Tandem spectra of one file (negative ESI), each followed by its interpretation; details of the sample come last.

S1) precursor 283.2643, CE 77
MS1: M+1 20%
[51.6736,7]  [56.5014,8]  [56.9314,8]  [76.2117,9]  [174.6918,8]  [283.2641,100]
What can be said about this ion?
Ion formula C18H35O2-; adduct and structure open. A better scan would help confirm this. RT 1150 s.

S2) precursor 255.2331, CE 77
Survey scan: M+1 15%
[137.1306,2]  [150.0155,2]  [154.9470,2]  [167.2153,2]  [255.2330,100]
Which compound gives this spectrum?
Ion formula C16H31O2-; adduct and structure open. RT 1148 s.

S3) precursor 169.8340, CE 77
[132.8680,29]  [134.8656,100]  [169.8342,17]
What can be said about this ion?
Reads as inorganic or metal-containing ion. A better scan would help confirm this. RT 1157 s.

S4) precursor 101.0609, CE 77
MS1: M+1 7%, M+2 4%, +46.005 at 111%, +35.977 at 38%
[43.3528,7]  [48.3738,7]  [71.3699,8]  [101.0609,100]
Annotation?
Ion formula C5H9O2-; adduct and structure open. A better scan would help confirm this. RT 1156 s.

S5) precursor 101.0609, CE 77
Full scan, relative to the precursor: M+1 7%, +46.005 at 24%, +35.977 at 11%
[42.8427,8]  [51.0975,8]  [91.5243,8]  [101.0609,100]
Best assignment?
Ion formula C5H9O2-; adduct and structure open. A better scan would help confirm this. RT 1147 s.

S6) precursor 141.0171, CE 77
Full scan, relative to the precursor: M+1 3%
[59.0139,100][C2H3O2- (C2H3NaO2 lost)]
Best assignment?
Best ion formula, uncertain: C4H6NaO4-. Another ion of the same compound would help confirm this. RT 1153 s.

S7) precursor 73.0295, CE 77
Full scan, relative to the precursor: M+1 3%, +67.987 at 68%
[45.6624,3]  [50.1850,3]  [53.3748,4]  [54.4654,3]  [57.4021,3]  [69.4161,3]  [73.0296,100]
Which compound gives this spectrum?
Best ion formula, uncertain: C3H5O2-. A better scan would help confirm this. RT 1159 s.

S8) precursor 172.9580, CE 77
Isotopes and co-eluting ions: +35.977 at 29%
[65.0149,7]  [76.9702,33][CHO2S- (CH4O3S lost)]  [81.0463,4]  [91.0303,6]  [132.0572,12]  [146.0736,5]  [154.9475,100][C2H3O4S2- (H2O lost)]
Best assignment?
Best ion formula, uncertain: C2H5O5S2-. A better scan would help confirm this. RT 1152 s.

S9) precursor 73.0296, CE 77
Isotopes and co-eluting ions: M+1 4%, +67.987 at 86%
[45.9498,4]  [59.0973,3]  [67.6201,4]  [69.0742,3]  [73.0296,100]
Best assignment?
Best ion formula, uncertain: C3H5O2-. A better scan would help confirm this. RT 1152 s.

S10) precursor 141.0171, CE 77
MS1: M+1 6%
[59.0139,100][C2H3O2- (C2H3NaO2 lost)]
Which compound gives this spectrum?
Best ion formula, uncertain: C4H6NaO4-. Another ion of the same compound would help confirm this. RT 1157 s.

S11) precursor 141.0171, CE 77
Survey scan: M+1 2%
[59.0139,100][C2H3O2- (C2H3NaO2 lost)]
Best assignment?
Best ion formula, uncertain: C4H6NaO4-. Another ion of the same compound would help confirm this. RT 1145 s.

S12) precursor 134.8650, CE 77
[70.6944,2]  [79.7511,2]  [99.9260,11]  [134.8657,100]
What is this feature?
Reads as inorganic or metal-containing ion. A better scan would help confirm this. The spectrum may be mixed. RT 1155 s.

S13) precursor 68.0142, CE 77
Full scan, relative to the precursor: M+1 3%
[40.5802,5]  [50.0037,92][C3N- (H2O lost)]  [68.0142,100][C3H2NO- (precursor)]
Best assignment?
Likely formula C3H3NO ([M-H]-, ion C3H2NO-). A better scan would help confirm this. RT 1156 s.

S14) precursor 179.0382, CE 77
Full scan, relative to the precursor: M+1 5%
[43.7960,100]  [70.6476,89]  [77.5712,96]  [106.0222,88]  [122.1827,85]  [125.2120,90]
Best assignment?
Best ion formula, uncertain: C6H11O4S-. A better scan would help confirm this. Some main peaks are unassigned, so the spectrum may be mixed. RT 1157 s.

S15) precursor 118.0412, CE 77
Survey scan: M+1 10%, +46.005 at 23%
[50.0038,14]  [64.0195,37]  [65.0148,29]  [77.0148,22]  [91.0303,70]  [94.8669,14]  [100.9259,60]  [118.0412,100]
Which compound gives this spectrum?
Precursor loses HCN to 91.0303. No formula scored well. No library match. RT 1155 s.

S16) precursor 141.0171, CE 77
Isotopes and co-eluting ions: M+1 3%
[59.0139,100][C2H3O2- (C2H3NaO2 lost)]
What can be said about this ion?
Best ion formula, uncertain: C4H6NaO4-. Another ion of the same compound would help confirm this. RT 1149 s.

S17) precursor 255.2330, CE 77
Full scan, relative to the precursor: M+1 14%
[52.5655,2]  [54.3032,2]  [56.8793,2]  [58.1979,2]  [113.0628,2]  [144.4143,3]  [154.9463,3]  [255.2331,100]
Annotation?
Ion formula C16H31O2-; adduct and structure open. A better scan would help confirm this. RT 1159 s.

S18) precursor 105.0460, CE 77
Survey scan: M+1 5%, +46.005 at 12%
[40.0193,13][C2H2N- (C4H3N lost)]  [64.0194,17][C4H2N- (C2H3N lost)]  [64.9020,4]  [81.9664,4]  [90.9623,4]  [105.0459,100][C6H5N2- (precursor)]
What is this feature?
Likely formula C6H6N2 ([M-H]-, ion C6H5N2-). RT 1155 s.

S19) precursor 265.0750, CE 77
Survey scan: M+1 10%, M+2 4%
[59.0139,100][C2H3O2-]  [68.0857,5]  [79.9576,8]  [96.9605,18][HO4S-]
Identity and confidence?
Best ion formula, uncertain: C10H17O6S-. A better scan would help confirm this. RT 1151 s.

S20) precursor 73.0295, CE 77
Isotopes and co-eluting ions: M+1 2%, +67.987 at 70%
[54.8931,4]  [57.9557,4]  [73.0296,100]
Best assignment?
Best ion formula, uncertain: C3H5O2-. A better scan would help confirm this. RT 1148 s.

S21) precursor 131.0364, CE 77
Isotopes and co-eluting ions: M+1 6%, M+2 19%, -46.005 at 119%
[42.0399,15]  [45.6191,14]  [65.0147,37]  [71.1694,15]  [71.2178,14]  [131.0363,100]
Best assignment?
Ion formula C6H3N4-; adduct and structure open. A better scan would help confirm this. RT 1154 s.

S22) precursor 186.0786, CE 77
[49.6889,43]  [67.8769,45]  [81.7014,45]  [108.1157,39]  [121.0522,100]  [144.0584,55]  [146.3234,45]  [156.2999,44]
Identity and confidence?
Likely formula C9H9N5 ([M-H]-, ion C9H8N5-). Some main peaks are unassigned, so the spectrum may be mixed. RT 1152 s.

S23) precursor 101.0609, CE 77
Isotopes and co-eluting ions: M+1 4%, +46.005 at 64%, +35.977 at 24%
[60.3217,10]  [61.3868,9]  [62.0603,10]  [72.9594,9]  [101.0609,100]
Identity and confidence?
Ion formula C5H9O2-; adduct and structure open. A better scan would help confirm this. RT 1151 s.

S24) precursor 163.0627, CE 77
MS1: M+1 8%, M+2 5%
[41.0146,20]  [41.9987,16][CNO-]  [82.0412,51][C3H4N3- (C4H3NO lost)]  [99.0856,17]  [121.0422,34]  [121.0524,100][C5H5N4- (C2H2O lost)]  [125.9005,21]  [163.0626,27][C7H7N4O- (precursor)]
Annotation?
Likely formula C7H8N4O ([M-H]-, ion C7H7N4O-). RT 1149 s.
Chance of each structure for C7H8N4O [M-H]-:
2,5-dimethyl-1H-[1,2,4]triazolo[1,5-a]pyrimidin-7-one, Cc1cc(=O)n2[nH]c(C)nc2n1: 11%
5-methyl-3-(5-methyl-1H-1,2,4-triazol-3-yl)-1,2-oxazole, Cc1nc(-c2cc(C)on2)n[nH]1: 3%
something else: 86%

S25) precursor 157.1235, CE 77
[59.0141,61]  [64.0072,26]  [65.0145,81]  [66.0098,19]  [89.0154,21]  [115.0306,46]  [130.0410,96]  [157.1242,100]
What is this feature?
Likely formula C9H18O2 ([M-H]-, ion C9H17O2-). The spectrum may be mixed. RT 1152 s.

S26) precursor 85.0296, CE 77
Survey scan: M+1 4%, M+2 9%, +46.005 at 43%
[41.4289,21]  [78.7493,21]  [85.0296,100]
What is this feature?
Best ion formula, uncertain: C4H5O2-. A better scan would help confirm this. RT 1147 s.

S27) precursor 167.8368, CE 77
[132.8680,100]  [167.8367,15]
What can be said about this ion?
Reads as inorganic or metal-containing ion. RT 1158 s.

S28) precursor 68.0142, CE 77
[41.8149,4]  [50.0037,53][C3N- (H2O lost)]  [50.3723,3]  [68.0143,100][C3H2NO- (precursor)]
Best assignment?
Likely formula C3H3NO ([M-H]-, ion C3H2NO-). A better scan would help confirm this. RT 1152 s.

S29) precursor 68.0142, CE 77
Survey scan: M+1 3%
[50.0037,63][C3N- (H2O lost)]  [54.3456,3]  [59.3475,3]  [68.0143,100][C3H2NO- (precursor)]
Annotation?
Likely formula C3H3NO ([M-H]-, ion C3H2NO-). A better scan would help confirm this. RT 1145 s.

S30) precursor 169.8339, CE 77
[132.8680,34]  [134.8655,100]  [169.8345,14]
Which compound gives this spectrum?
Reads as inorganic or metal-containing ion. A better scan would help confirm this. RT 1151 s.

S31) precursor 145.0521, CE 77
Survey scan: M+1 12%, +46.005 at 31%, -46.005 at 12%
[42.1541,33]  [74.6548,33]  [118.0415,100][C6H4N3- (HCN lost)]  [145.0517,43][C7H5N4- (precursor)]
Best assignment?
Ion formula C7H5N4-; adduct and structure open. A better scan would help confirm this. RT 1149 s.

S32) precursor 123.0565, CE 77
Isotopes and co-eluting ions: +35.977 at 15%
[40.0194,21][C2H2N- (C4H5NO lost)]  [46.3587,16]  [55.8675,17]  [63.4128,22]  [81.0460,60][C4H5N2- (C2H2O lost)]  [123.0567,100][C6H7N2O- (precursor)]
Which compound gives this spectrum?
Likely formula C6H8N2O ([M-H]-, ion C6H7N2O-). RT 1147 s.

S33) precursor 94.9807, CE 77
[41.9986,5]  [68.0142,6]  [76.9701,100][CHO2S- (H2O lost)]  [94.9806,40][CH3O3S- (precursor)]
Identity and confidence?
Ion formula CH3O3S-; adduct and structure open. A better scan would help confirm this. RT 1154 s.
Chance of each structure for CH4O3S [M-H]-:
Methanesulfonic acid, CS(=O)(=O)O: 22%
C=S(=O)(O)O: 5%
something else: 73%

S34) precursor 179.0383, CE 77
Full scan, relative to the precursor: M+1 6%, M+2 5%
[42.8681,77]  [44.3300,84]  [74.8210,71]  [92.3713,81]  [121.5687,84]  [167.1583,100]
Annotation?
Best ion formula, uncertain: C6H11O4S-. A better scan would help confirm this. Some main peaks are unassigned, so the spectrum may be mixed. RT 1152 s.

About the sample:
Organism or sample type: Escherichia coli
Mass spectrometer: Thermo Orbitrap Exploris 240
Preparation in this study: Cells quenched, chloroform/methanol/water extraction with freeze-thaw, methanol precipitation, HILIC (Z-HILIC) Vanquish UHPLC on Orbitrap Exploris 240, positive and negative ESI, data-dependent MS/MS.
Material: bacterial cell pellet
Dose: 4x MIC
Strain: clinical isolate
Time: 0 h
Dataset: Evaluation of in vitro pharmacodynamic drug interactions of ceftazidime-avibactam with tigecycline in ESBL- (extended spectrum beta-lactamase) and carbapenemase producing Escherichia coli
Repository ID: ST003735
